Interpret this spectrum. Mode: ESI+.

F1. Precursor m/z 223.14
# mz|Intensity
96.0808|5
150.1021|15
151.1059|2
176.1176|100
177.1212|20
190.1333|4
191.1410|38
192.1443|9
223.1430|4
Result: Fragments with one fitting formula: 96.0808 C6H10N+. Elutes at 1.9 min.

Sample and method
Species: Euphorbiaceae
Acquired on: Q-Exactive Plus
Preparation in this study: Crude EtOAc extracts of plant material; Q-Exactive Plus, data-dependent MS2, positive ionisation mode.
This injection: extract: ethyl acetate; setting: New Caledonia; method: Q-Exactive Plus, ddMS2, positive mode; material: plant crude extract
Title: New Caledonian Euphorbiaceae part1
Tags: euphorbiaceae, new-caledonia
